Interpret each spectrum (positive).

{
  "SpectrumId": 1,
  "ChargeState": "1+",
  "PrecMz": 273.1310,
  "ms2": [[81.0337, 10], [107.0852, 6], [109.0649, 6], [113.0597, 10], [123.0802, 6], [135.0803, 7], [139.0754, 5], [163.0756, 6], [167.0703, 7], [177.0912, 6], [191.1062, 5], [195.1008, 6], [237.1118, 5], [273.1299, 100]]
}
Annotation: Likely formula C11H22O6 ([M+Na]+, ion C11H22NaO6+). Another ion of the same compound would help confirm this. Observed at 4.1 min.
Peak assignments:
273.1299: C11H22NaO6+ precursor
195.1008: C11H15O3+ loss of H7NaO3
177.0912: C11H13O2+ loss of H9NaO4
167.0703: C9H11O3+
163.0756: C10H11O2+
139.0754: C8H11O2+
135.0803: C9H11O+
123.0802: C8H11O+
113.0597: C6H9O2+
109.0649: C7H9O+
107.0852: C8H11+
81.0337: C5H5O+

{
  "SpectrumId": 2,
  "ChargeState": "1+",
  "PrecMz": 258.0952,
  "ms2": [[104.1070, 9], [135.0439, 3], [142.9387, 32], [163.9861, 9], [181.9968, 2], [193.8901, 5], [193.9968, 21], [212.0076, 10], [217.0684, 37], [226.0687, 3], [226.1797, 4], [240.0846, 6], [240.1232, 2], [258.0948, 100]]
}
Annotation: Ion formula C9H17NNaO6+; adduct and structure open. Another ion of the same compound would help confirm this. Observed at 0.7 min.

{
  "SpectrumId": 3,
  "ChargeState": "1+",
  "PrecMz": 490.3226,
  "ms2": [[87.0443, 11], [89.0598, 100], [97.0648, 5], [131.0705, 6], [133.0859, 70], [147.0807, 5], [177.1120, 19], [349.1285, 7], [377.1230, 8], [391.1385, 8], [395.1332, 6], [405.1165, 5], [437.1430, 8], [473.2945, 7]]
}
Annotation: Likely formula C21H44O11 ([M+NH4]+, ion C21H48NO11+). Observed at 4.5 min.
Peak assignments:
473.2945: C21H45O11+ loss of NH3
177.1120: C8H17O4+
147.0807: C10H11O+
133.0859: C6H13O3+
131.0705: C6H11O3+
97.0648: C6H9O+
89.0598: C4H9O2+
87.0443: C4H7O2+
Possible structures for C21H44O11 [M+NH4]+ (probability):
COCCOCCOCCOCCOCCOCCOCCOCCOCCOCCO, p=0.30
OCCOCCOCCOCCOCCCOCCOCCOCCOCCOCCO (in silico), p=0.03
CC(O)COCCOCCOCCOCCOCCOCCOCCOCCOCCO, p=0.03
other, p=0.64

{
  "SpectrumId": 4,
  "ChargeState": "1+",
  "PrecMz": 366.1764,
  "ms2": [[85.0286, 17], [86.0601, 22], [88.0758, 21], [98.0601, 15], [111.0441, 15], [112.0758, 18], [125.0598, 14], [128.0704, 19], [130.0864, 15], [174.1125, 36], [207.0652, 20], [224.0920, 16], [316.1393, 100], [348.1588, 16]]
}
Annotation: Likely formula C15H27NO9 ([M+H]+, ion C15H28NO9+). Observed at 2.5 min.
Peak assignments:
316.1393: C14H22NO7+ loss of CH6O2
174.1125: C8H16NO3+
130.0864: C6H12NO2+
128.0704: C6H10NO2+
125.0598: C7H9O2+
112.0758: C6H10NO+
111.0441: C6H7O2+
98.0601: C5H8NO+
88.0758: C4H10NO+
86.0601: C4H8NO+
85.0286: C4H5O2+

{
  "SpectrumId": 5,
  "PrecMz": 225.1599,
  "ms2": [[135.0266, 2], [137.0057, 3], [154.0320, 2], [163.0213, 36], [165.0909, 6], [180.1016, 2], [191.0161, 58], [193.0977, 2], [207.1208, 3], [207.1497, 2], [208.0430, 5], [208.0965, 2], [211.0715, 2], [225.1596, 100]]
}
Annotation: Ion formula probably C12H21N2O2+. The call may need more than this one scan. Observed at 2.7 min.

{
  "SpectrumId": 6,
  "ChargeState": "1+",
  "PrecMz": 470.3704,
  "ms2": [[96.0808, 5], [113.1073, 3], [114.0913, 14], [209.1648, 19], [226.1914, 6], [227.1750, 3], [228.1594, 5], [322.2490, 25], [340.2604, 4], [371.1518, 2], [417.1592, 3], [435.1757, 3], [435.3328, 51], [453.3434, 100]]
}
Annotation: [M+NH4]+ of C24H44N4O4; best candidate, uncertain: O=C1CCCCCNC(=O)CCCCCNC(=O)CCCCCNC(=O)CCCCCN1. Observed at 4.5 min.
Peak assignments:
453.3434: C24H45N4O4+ loss of NH3
435.3328: C24H43N4O3+ loss of H2O + NH3
322.2490: C18H32N3O2+
228.1594: C12H22NO3+
226.1914: C12H24N3O+
209.1648: C12H21N2O+
114.0913: C6H12NO+
96.0808: C6H10N+
Possible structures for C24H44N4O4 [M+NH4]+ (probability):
O=C1CCCCCNC(=O)CCCCCNC(=O)CCCCCNC(=O)CCCCCN1, p=0.62
other, p=0.38

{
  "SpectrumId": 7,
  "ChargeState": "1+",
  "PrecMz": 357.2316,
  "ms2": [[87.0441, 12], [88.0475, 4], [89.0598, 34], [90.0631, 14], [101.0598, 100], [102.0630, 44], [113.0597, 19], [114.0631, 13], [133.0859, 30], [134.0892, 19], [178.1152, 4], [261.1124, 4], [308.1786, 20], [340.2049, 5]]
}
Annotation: Fragments with one fitting formula: 133.0859 C6H13O3+, 113.0597 C6H9O2+, 101.0598 C5H9O2+, 89.0598 C4H9O2+, 87.0441 C4H7O2+. Observed at 4.7 min.

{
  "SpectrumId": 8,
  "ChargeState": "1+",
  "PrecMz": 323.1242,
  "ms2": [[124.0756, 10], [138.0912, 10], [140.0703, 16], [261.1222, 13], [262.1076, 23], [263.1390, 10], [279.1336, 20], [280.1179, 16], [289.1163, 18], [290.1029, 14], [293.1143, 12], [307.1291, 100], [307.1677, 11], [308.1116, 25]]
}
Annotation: Ion formula probably C15H19N2O6+. This scan alone may not settle the call. Observed at 2.8 min.

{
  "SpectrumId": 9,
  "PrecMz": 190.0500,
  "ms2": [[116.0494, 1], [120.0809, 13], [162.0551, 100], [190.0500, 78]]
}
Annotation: Likely formula C10H7NO3 ([M+H]+, ion C10H8NO3+). Observed at 3.1 min.
Peak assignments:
190.0500: C10H8NO3+ precursor
162.0551: C9H8NO2+ loss of CO
Possible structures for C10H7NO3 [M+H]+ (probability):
Kynurenic acid, O=C(O)c1cc(=O)c2ccccc2[nH]1, p=0.32
(8-hydroxyquinolin-2-yl) formate, O=COc1ccc2cccc(O)c2n1, p=0.10
8-amino-4-hydroxynaphthalene-1,2-dione, Nc1cccc2c1C(=O)C(=O)C=C2O, p=0.03
other, p=0.55

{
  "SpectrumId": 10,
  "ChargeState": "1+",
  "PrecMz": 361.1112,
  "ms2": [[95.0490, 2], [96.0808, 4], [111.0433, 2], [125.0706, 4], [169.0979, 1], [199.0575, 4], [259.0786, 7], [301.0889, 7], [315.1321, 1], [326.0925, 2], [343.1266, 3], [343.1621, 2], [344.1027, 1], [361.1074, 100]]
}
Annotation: Precursor loses C2H4O2 to 301.0889, C6H10O5 to 199.0575. Fragments with one fitting formula: 125.0706 C6H9N2O+, 96.0808 C6H10N+, 95.0490 C6H7O+. Observed at 2.7 min.

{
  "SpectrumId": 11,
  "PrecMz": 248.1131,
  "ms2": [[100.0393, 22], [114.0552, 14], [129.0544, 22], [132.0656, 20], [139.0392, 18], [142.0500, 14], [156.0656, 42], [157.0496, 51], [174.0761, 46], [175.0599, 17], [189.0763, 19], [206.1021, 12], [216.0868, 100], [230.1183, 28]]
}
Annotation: Likely formula C10H17NO6 ([M+H]+, ion C10H18NO6+). Observed at 1.9 min.
Peak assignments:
216.0868: C9H14NO5+ loss of CH4O
206.1021: C8H16NO5+ loss of C2H2O
189.0763: C8H13O5+ loss of C2H5NO
175.0599: C7H11O5+ loss of C3H7NO
174.0761: C7H12NO4+ loss of C3H6O2
157.0496: C7H9O4+ loss of C3H9NO2
156.0656: C7H10NO3+ loss of C3H8O3
142.0500: C6H8NO3+
139.0392: C7H7O3+
132.0656: C5H10NO3+
129.0544: C6H9O3+
114.0552: C5H8NO2+
100.0393: C4H6NO2+

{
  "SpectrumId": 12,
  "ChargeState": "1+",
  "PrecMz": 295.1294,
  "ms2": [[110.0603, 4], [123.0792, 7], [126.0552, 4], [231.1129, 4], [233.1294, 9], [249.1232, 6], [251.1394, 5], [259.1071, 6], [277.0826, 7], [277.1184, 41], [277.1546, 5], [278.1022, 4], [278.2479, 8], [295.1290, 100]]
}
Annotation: Likely formula C14H18N2O5 ([M+H]+, ion C14H19N2O5+). Observed at 2.0 min.
Peak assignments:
295.1290: C14H19N2O5+ precursor
278.1022: C14H16NO5+ loss of NH3
277.1184: C14H17N2O4+ loss of H2O
259.1071: C14H15N2O3+ loss of 2 H2O
251.1394: C13H19N2O3+ loss of CO2
249.1232: C13H17N2O3+ loss of CH2O2
233.1294: C13H17N2O2+ loss of CH2O3
231.1129: C13H15N2O2+ loss of CH2O2 + H2O
126.0552: C6H8NO2+
110.0603: C6H8NO+

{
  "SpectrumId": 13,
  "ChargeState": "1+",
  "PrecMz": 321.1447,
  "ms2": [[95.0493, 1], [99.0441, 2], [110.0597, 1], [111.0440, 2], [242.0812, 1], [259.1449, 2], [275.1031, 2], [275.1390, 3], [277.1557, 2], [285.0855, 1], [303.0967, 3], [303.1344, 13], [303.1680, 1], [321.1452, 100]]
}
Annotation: Ion formula probably C16H21N2O5+. The call may need more than this one scan. Observed at 2.4 min.
Peak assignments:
321.1452: C16H21N2O5+ precursor
303.1344: C16H19N2O4+ loss of H2O
277.1557: C15H21N2O3+ loss of CO2
275.1390: C15H19N2O3+ loss of CH2O2
275.1031: C14H15N2O4+ loss of C2H6O
259.1449: C15H19N2O2+ loss of CH2O3
242.0812: C14H12NO3+ loss of C2H9NO2
111.0440: C6H7O2+
110.0597: C6H8NO+
99.0441: C5H7O2+
95.0493: C6H7O+
Possible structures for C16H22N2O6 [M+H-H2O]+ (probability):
Pyriferine b, C=C1CCC(OC)C(=O)C1=C(O)C1(C)NC(=O)CCC(N)C(=O)O1, p=0.11
other, p=0.89

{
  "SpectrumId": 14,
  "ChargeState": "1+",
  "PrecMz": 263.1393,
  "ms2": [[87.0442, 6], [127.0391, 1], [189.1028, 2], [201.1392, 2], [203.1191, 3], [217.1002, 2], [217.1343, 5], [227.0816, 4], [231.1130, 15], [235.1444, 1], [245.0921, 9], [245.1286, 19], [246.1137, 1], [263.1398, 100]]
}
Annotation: Ion formula probably C14H19N2O3+. Observed at 2.7 min.
Peak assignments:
263.1398: C14H19N2O3+ precursor
245.1286: C14H17N2O2+ loss of H2O
235.1444: C13H19N2O2+ loss of CO
231.1130: C13H15N2O2+ loss of CH4O
217.1343: C13H17N2O+ loss of CH2O2
201.1392: C13H17N2+ loss of CH2O3
189.1028: C11H13N2O+ loss of C3H6O2
127.0391: C6H7O3+
87.0442: C4H7O2+

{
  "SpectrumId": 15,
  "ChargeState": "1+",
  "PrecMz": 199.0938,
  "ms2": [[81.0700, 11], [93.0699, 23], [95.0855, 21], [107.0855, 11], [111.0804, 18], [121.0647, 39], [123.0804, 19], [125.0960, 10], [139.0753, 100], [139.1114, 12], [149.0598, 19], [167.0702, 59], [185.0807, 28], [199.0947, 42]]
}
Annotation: Ion formula probably C8H16NaO4+. This scan alone may not settle the call. Observed at 5.3 min.
Peak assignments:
199.0947: C8H16NaO4+ precursor
139.0753: C8H11O2+ loss of H5NaO2
125.0960: C8H13O+ loss of H3NaO3
123.0804: C8H11O+ loss of H5NaO3
121.0647: C8H9O+ loss of H7NaO3
111.0804: C7H11O+ loss of CH5NaO3
107.0855: C8H11+ loss of H5NaO4
95.0855: C7H11+
93.0699: C7H9+
81.0700: C6H9+

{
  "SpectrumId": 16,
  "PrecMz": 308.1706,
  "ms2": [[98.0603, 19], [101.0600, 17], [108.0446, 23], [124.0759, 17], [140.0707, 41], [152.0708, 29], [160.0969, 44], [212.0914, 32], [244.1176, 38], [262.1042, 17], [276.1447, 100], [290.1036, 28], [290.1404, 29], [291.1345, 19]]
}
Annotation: Precursor loses CH4O to 276.1447. Tentative formulas, best first: C13H26NO7+ (score 0.77, explains 81%). If C13H26NO7+: fragment formulas: 276.1447 C12H22NO6+, 244.1176 C11H18NO5+, 212.0914 C10H14NO4+, 160.0969 C7H14NO3+, 152.0708 C8H10NO2+, 101.0600 C5H9O2+. Observed at 3.1 min.

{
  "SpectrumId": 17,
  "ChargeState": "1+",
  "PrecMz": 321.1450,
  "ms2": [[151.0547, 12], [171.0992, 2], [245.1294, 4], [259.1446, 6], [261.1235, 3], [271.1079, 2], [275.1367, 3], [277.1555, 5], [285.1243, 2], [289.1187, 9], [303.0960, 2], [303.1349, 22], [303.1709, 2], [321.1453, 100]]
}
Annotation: Ion formula C16H21N2O5+; adduct and structure open. This scan alone may not settle the call. Observed at 3.2 min.
Peak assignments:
321.1453: C16H21N2O5+ precursor
303.1349: C16H19N2O4+ loss of H2O
289.1187: C15H17N2O4+ loss of CH4O
285.1243: C16H17N2O3+ loss of 2 H2O
277.1555: C15H21N2O3+ loss of CO2
271.1079: C15H15N2O3+ loss of CH6O2
261.1235: C14H17N2O3+ loss of C2H4O2
259.1446: C15H19N2O2+ loss of CH2O3
245.1294: C14H17N2O2+ loss of C2H4O3
151.0547: C12H7+

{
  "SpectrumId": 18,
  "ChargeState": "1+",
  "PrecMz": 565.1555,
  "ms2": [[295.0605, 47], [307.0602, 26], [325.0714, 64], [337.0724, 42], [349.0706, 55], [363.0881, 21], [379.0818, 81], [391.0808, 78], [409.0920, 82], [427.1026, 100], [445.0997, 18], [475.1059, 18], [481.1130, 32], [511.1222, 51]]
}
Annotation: [M+H]+ of C26H28O14: Isoschaftoside, O=c1cc(-c2ccc(O)cc2)oc2c(C3OC(CO)C(O)C(O)C3O)c(O)c(C3OCC(O)C(O)C3O)c(O)c12, or an isomer much like it. Observed at 4.2 min.

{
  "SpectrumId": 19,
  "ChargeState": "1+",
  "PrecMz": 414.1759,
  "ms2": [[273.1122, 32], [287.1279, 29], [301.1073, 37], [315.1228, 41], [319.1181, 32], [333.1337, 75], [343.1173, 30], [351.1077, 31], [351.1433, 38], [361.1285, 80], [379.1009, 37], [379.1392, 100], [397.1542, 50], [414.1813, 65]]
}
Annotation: Precursor loses H2O + NH3 to 379.1392. Tentative formulas, best first: C19H28NO9+ (score 0.77, explains 81%). If right, neutral C19H24O9, [M+NH4]+. If C19H28NO9+: fragments: 379.1392 C19H23O8+, 361.1285 C19H21O7+, 351.1433 C18H23O7+, 351.1077 C17H19O8+, 343.1173 C19H19O6+, 333.1337 C18H21O6+, 319.1181 C17H19O6+, 315.1228 C18H19O5+, 301.1073 C17H17O5+, 287.1279 C17H19O4+, 273.1122 C16H17O4+. Observed at 4.0 min.

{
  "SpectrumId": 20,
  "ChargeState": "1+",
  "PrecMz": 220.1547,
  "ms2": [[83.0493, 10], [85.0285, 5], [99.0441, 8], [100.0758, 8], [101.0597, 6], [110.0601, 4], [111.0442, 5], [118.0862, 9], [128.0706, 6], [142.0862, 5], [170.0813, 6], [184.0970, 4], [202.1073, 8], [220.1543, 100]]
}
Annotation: Likely formula C10H21NO4 ([M+H]+, ion C10H22NO4+). Observed at 0.7 min.
Peak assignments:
220.1543: C10H22NO4+ precursor
142.0862: C7H12NO2+ loss of C3H10O2
118.0862: C5H12NO2+
111.0442: C6H7O2+
110.0601: C6H8NO+
101.0597: C5H9O2+
100.0758: C5H10NO+
99.0441: C5H7O2+
85.0285: C4H5O2+
83.0493: C5H7O+

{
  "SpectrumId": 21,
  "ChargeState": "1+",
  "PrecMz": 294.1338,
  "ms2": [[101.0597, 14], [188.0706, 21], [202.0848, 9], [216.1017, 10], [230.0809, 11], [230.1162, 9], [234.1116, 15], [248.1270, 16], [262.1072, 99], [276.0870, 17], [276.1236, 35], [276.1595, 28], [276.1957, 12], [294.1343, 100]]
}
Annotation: Likely formula C15H19NO5 ([M+H]+, ion C15H20NO5+). This scan alone may not settle the call. Observed at 4.1 min.
Peak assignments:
294.1343: C15H20NO5+ precursor
276.1236: C15H18NO4+ loss of H2O
262.1072: C14H16NO4+ loss of CH4O
234.1116: C13H16NO3+ loss of C2H4O2
230.0809: C13H12NO3+ loss of C2H8O2
216.1017: C13H14NO2+ loss of C2H6O3
188.0706: C11H10NO2+
101.0597: C5H9O2+

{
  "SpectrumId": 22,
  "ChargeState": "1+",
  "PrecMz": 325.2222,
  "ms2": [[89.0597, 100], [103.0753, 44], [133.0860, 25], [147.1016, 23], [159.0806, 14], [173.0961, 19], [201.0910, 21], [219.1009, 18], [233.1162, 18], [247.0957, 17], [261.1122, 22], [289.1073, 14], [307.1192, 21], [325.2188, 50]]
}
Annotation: Fragments with one fitting formula: 147.1016 C7H15O3+, 133.0860 C6H13O3+, 103.0753 C5H11O2+, 89.0597 C4H9O2+. Tentative formulas, best first: C15H33O7+ (score 0.21, explains 47%). Observed at 4.6 min.

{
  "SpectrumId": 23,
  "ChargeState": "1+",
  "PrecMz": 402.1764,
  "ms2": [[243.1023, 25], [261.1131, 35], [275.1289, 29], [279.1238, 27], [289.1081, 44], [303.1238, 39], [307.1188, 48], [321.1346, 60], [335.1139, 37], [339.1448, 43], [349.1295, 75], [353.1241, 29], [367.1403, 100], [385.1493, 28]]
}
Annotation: Likely formula C18H24O9 ([M+NH4]+, ion C18H28NO9+). Observed at 4.9 min.

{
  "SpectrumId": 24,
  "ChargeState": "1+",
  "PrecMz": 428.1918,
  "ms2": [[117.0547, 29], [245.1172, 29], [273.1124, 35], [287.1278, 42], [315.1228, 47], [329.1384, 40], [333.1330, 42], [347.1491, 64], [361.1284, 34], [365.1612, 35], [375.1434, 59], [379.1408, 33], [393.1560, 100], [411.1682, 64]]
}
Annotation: Likely formula C20H26O9 ([M+NH4]+, ion C20H30NO9+). Observed at 5.2 min.
Peak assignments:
375.1434: C20H23O7+ loss of 2 H2O + NH3
361.1284: C19H21O7+ loss of CH9NO2
347.1491: C19H23O6+ loss of CH7NO3
333.1330: C18H21O6+ loss of C2H9NO3
329.1384: C19H21O5+ loss of CH9NO4
315.1228: C18H19O5+
287.1278: C17H19O4+
245.1172: C15H17O3+
117.0547: C5H9O3+

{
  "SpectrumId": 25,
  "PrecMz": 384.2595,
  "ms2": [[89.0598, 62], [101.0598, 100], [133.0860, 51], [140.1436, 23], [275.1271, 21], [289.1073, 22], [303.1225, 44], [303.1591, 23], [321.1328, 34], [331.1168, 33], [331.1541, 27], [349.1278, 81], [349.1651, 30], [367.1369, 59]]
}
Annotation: Ion formula C17H38NO8+; adduct and structure open. Observed at 4.7 min.

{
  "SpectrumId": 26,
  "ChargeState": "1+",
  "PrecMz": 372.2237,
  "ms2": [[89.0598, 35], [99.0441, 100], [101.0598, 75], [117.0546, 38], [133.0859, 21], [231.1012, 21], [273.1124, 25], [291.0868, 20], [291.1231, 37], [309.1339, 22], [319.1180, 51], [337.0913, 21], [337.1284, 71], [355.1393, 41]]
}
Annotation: Fragments with one fitting formula: 133.0859 C6H13O3+, 117.0546 C5H9O3+, 101.0598 C5H9O2+, 99.0441 C5H7O2+, 89.0598 C4H9O2+. Observed at 3.7 min.

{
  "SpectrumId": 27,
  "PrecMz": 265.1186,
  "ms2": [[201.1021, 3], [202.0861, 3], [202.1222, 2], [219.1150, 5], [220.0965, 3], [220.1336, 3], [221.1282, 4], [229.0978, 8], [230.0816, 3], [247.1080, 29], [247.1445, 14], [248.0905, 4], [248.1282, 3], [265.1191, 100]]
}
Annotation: Ion formula probably C13H17N2O4+. This scan alone may not settle the call. Observed at 2.3 min.
Peak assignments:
265.1191: C13H17N2O4+ precursor
247.1080: C13H15N2O3+ loss of H2O
230.0816: C13H12NO3+ loss of H2O + NH3
229.0978: C13H13N2O2+ loss of 2 H2O
221.1282: C12H17N2O2+ loss of CO2
220.0965: C12H14NO3+ loss of CH3NO
202.0861: C12H12NO2+ loss of CH5NO2
201.1021: C12H13N2O+ loss of CH2O2 + H2O

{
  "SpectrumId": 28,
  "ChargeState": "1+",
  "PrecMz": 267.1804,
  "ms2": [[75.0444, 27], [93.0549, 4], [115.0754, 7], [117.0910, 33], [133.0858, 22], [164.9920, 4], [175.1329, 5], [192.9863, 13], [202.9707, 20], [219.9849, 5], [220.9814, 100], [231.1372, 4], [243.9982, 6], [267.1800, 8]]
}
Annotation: Ion formula C12H27O6+; adduct and structure open. This scan alone may not settle the call. Much of the strong signal is not assigned to this ion. Observed at 0.5 min.

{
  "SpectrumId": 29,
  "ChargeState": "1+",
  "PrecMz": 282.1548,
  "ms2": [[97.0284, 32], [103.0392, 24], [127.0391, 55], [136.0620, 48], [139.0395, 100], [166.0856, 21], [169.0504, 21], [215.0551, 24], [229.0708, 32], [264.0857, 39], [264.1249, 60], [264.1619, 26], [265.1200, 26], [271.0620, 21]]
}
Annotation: Ion formula probably C11H24NO7+. Observed at 1.3 min.
Peak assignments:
169.0504: C8H9O4+
166.0856: C9H12NO2+
139.0395: C7H7O3+
127.0391: C6H7O3+
103.0392: C4H7O3+
97.0284: C5H5O2+

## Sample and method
Source given for the study: environmental samples
MS platform: Q Exactive
Preparation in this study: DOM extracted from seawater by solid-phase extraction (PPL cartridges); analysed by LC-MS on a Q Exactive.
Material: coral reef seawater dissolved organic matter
Setting: coral reef
Extract: solid-phase extraction (PPL)
Method: Q Exactive LC-MS
Project: DOM - Curacao Coral Reef
Keywords: DOM, Coral Reef, Curacao, non-targted Metabolomics
